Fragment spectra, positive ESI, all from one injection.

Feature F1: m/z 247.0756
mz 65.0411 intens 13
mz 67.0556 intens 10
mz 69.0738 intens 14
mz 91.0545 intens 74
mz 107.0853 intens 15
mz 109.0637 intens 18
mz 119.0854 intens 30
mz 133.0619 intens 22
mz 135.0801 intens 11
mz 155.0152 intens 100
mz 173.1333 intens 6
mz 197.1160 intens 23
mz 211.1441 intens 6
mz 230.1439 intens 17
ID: Candidate ion formulas, none certain: C9H15N2O4S+ (score 0.36, explains 66%). Small ions: 91.0545 C7H7+, 67.0556 C5H7+. Elutes at 37 s.

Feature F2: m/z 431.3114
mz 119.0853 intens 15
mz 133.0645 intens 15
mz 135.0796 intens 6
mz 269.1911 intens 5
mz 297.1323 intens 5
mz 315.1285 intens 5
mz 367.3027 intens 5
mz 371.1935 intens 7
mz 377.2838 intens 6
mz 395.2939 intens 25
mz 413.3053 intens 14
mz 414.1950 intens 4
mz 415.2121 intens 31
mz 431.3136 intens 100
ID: The ion is C27H43O4+. Class: Steroids and steroid derivatives. Confidence 0.94. Elutes at 48 s.
Peak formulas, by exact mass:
431.3136: C27H43O4+ precursor
413.3053: C27H41O3+
395.2939: C27H39O2+
377.2838: C27H37O+
367.3027: C26H39O+
269.1911: C19H25O+
135.0796: C9H11O+
133.0645: C9H9O+
119.0853: C9H11+

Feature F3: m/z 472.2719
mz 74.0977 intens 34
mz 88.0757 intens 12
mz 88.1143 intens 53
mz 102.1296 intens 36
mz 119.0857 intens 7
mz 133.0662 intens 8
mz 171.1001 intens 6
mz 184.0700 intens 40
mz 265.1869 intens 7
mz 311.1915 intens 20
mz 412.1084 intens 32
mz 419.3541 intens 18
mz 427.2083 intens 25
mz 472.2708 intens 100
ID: Small ions: 119.0857 C9H11+, 88.0757 C4H10NO+, 74.0977 C4H12N+. Elutes at 61 s.

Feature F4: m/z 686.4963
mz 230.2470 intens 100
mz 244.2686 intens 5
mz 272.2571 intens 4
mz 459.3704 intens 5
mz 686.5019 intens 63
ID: Candidate ion formulas, none certain: C41H68NO7+ (score 0.11, explains 76%). Elutes at 62 s.

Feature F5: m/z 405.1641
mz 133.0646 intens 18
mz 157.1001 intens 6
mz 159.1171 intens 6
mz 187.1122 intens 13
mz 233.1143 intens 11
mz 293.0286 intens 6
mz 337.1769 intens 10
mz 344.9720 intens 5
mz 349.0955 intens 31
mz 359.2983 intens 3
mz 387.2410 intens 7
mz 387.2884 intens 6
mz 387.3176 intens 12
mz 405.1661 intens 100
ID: Small ions: 159.1171 C12H15+. Elutes at 63 s.

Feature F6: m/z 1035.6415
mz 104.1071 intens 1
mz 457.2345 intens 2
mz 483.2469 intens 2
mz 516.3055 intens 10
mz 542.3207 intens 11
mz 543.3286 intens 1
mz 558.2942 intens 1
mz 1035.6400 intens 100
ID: The ion is C52H97N2O14P2+. Another ion of the same compound would help confirm this. Confidence 0.91. Elutes at 79 s.
Peak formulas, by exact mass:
1035.6400: C52H97N2O14P2+ precursor
104.1071: C5H14NO+

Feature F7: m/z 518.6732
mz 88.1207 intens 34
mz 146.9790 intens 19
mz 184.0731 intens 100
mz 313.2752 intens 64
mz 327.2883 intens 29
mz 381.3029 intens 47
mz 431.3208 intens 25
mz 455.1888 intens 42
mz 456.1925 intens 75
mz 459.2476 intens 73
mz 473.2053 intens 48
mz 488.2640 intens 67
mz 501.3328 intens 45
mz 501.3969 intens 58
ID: Not annotated. Elutes at 80 s.

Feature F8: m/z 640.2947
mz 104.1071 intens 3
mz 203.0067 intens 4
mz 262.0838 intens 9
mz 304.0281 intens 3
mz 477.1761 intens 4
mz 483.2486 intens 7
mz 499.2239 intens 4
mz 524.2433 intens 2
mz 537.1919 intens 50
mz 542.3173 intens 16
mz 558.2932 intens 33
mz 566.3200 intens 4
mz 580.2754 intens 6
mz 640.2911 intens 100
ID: Precursor loses C2H4O2 to 580.2754, H3PO4 to 542.3173. Small ions: 104.1071 C5H14NO+. Elutes at 82 s.

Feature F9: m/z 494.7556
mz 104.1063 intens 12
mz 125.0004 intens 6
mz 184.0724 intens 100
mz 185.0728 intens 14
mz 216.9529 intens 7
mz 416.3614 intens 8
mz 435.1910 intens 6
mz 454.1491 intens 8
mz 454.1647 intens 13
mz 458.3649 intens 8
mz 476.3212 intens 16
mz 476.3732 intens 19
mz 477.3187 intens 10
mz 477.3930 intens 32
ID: Small ions: 104.1063 C5H14NO+. Elutes at 88 s.

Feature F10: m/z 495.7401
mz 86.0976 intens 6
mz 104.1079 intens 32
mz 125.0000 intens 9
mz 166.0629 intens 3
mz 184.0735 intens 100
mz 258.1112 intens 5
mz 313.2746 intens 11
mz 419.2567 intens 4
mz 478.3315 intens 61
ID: Small ions: 104.1079 C5H14NO+, 86.0976 C5H12N+. Elutes at 98 s.

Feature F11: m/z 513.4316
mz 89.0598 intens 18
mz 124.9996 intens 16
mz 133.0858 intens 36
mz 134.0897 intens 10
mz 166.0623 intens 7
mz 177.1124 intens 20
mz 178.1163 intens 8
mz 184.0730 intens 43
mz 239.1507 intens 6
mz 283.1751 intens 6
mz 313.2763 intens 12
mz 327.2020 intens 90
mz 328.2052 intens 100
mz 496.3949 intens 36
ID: Small ions: 89.0598 C4H9O2+. Elutes at 99 s.

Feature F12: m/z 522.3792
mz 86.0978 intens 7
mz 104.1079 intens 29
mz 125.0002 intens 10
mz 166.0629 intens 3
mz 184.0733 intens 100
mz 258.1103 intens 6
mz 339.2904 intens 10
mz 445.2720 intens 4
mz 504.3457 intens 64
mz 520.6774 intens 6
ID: Small ions: 104.1079 C5H14NO+, 86.0978 C5H12N+. Elutes at 106 s.

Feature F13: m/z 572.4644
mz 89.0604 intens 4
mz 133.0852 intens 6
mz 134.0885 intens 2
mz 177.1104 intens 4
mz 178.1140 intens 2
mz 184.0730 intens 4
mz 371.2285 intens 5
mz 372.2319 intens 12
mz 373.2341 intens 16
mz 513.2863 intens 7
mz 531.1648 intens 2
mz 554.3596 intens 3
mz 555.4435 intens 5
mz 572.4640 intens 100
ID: Small ions: 89.0604 C4H9O2+. Elutes at 122 s.

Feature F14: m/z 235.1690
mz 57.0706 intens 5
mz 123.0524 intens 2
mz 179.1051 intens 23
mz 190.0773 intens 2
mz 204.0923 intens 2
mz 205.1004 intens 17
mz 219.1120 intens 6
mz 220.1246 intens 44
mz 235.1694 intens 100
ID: The ion is C15H23O2+. Elutes at 131 s.

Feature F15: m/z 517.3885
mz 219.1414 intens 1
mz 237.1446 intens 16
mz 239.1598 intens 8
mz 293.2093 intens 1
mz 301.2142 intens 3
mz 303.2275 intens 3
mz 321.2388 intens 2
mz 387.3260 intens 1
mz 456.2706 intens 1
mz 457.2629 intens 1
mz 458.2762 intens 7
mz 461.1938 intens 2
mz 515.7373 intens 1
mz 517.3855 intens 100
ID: Best ion formula, uncertain: C30H54NaO5+. Confidence 0.57. Elutes at 140 s.
Peak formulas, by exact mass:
517.3855: C30H54NaO5+ precursor
321.2388: C18H34NaO3+
303.2275: C18H32NaO2+
301.2142: C18H30NaO2+
239.1598: C12H24NaO3+
237.1446: C12H22NaO3+

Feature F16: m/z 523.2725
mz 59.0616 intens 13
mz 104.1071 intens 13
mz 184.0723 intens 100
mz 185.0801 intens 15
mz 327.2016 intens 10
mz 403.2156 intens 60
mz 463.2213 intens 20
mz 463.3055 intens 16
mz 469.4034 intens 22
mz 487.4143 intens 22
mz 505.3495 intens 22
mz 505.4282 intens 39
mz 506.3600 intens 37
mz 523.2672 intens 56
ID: Small ions: 104.1071 C5H14NO+, 59.0616 C2H7N2+. Elutes at 142 s.

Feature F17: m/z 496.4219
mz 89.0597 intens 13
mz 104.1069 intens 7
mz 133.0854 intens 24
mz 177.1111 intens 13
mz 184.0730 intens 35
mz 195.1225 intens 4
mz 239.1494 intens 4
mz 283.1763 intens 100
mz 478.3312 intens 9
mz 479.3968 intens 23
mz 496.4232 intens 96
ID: Precursor loses NH3 to 479.3968. Small ions: 104.1069 C5H14NO+, 89.0597 C4H9O2+. Elutes at 144 s.

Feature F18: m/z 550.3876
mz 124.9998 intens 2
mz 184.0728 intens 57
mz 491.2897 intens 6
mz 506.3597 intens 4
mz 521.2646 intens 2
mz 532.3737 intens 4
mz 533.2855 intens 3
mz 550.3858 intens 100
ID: A weak lead: LPC 20:1, C28H56NO7P, [M+H]+. Confidence 0.53. Elutes at 144 s.
Peak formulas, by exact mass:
550.3858: C28H57NO7P+ precursor
532.3737: C28H55NO6P+
506.3597: C26H53NO6P+
184.0728: C5H15NO4P+

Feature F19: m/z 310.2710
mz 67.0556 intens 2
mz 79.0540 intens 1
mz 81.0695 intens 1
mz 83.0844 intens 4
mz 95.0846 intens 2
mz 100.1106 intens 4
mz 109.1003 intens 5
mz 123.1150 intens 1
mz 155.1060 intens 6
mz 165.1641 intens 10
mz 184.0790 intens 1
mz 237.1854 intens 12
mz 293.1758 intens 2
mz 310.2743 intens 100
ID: Small ions: 100.1106 C6H14N+, 83.0844 C6H11+, 67.0556 C5H7+. Elutes at 146 s.

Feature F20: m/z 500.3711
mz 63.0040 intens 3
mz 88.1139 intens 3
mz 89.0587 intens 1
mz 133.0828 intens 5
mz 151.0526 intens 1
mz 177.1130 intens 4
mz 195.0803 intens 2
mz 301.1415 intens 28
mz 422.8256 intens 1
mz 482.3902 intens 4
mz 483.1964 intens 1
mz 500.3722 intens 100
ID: Best ion formula, uncertain: C29H51NNaO4+. Another ion of the same compound would help confirm this. Confidence 0.66. Elutes at 178 s.
Peak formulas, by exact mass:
500.3722: C29H51NNaO4+ precursor
301.1415: C16H22NaO4+
195.0803: C14H11O+

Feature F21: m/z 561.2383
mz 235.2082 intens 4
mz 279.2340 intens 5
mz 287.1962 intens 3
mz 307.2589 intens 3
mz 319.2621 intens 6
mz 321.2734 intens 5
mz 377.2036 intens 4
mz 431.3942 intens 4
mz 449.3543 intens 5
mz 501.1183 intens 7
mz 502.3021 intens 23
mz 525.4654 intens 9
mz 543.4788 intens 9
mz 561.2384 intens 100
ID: Unknown. Elutes at 181 s.

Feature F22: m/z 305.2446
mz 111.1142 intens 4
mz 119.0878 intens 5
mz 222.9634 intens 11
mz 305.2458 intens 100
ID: The ion is C18H34NaO2+. Another ion of the same compound would help confirm this. Elutes at 185 s.

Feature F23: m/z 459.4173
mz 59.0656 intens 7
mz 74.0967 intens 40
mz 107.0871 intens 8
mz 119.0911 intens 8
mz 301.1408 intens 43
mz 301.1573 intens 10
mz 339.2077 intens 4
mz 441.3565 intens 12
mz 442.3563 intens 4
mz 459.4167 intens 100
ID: Small ions: 107.0871 C8H11+, 74.0967 C4H12N+. Elutes at 186 s.

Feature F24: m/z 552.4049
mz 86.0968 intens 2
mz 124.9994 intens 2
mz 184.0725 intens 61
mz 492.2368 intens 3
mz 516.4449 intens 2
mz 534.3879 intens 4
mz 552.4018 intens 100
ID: Likely the lipid LPC 20:0 or its isomer PC O-20:0 (C28H58NO7P, [M+H]+). Confidence 0.82. Elutes at 193 s.
Peak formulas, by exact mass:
552.4018: C28H59NO7P+ precursor
534.3879: C28H57NO6P+
184.0725: C5H15NO4P+

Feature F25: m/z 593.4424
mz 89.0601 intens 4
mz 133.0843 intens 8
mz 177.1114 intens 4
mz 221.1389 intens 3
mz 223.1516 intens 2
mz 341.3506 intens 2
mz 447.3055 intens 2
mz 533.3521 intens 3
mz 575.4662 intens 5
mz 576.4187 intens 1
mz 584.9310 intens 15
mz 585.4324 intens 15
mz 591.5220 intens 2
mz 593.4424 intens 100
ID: Small ions: 89.0601 C4H9O2+. Elutes at 217 s.

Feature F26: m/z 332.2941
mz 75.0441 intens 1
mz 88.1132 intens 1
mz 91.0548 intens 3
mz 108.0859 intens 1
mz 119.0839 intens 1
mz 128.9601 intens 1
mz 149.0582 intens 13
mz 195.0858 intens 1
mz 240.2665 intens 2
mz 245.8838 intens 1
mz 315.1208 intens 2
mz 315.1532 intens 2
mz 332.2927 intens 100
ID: The ion is C20H39NNaO+. Another ion of the same compound would help confirm this. Elutes at 219 s.

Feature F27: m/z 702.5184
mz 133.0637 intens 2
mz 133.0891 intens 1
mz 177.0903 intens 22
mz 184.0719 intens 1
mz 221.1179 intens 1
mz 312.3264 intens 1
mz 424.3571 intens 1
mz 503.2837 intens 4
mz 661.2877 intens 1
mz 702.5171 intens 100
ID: Candidate ion formulas, none certain: C38H72NO10+ (score 0.13, explains 88%). Elutes at 220 s.

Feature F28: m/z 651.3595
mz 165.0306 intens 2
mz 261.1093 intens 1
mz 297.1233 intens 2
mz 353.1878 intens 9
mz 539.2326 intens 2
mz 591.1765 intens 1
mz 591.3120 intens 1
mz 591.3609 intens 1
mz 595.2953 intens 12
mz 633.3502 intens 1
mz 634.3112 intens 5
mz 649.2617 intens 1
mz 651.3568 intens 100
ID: Candidate ion formulas, none certain: C29H56NaO14+ (score 0.08, explains 85%). Precursor loses C4H8 to 595.2953. Elutes at 227 s.

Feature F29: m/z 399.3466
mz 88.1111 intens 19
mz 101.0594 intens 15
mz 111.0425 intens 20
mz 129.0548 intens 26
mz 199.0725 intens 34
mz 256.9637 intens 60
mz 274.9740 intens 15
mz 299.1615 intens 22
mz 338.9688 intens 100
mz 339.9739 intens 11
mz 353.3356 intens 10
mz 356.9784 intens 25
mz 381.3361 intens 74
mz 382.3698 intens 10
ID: Precursor loses H2O to 381.3361. Small ions: 88.1111 C5H14N+. Elutes at 236 s.

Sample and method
Species: Homo sapiens
Preparation in this study: Serum lipid extraction.
Clinical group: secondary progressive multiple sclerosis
Method: LC-QTOF positive mode
Material: serum
Data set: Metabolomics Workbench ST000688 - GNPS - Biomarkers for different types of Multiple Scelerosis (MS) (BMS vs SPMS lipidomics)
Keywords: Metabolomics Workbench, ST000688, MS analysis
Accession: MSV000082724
